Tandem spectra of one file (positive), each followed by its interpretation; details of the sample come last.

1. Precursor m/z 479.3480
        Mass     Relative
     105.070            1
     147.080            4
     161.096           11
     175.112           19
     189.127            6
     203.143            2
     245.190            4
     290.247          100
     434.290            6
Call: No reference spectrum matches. Candidate ion formulas, none certain: C27H47N2O5+ (score 0.84, explains 100%). If right, neutral C27H46N2O5, [M+H]+. Under C27H47N2O5+: fragment formulas: 434.290 C25H40NO5+, 290.247 C19H32NO+, 245.190 C17H25O+, 189.127 C13H17O+, 175.112 C12H15O+, 161.096 C11H13O+, 147.080 C10H11O+. Eluted at 5.6 min.

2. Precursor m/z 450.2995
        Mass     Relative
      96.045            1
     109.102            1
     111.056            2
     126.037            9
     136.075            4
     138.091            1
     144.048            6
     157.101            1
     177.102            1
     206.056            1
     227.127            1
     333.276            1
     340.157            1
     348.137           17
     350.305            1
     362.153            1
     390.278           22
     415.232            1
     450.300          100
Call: Best ion formula, uncertain: C29H40NO3+. This ion alone may not settle the call. Eluted at 5.7 min.

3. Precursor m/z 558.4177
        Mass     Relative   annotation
      81.070            1
      87.045            1
      97.065            1
      99.081            6    C6H11O+
     101.096            5    C6H13O+
     115.076           12   C6H11O2+
     117.091          100   C6H13O2+
     157.122            2
     159.138            1
     175.133           46   C9H19O3+
     219.174            4
     233.175           16  C12H25O4+
     251.185            2
     280.109            1
     291.216            4  C15H31O5+
     309.227            1
     340.141            1
     349.258            2
     369.255            1
     541.391            4
Call: [M+NH4]+ of C27H56O10; best candidate, uncertain: PPG (9), CC(O)COC(C)COC(C)COC(C)COC(C)COC(C)COC(C)COC(C)COC(C)CO. Class: Organooxygen compounds. Estimated probability 0.67. Eluted at 5.8 min.
Structure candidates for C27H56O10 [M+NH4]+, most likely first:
PPG (9), CC(O)COC(C)COC(C)COC(C)COC(C)COC(C)COC(C)COC(C)COC(C)CO (0.67)
none of these (0.33)

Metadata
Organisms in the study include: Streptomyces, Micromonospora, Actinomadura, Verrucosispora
Instrument: Q Exactive
Medium: medium A1
Method: Q Exactive, C18, positive mode
Extract: ethyl acetate
Time: 7 days
Strain: PTE-023
Material: bacterial culture crude extract
Dataset: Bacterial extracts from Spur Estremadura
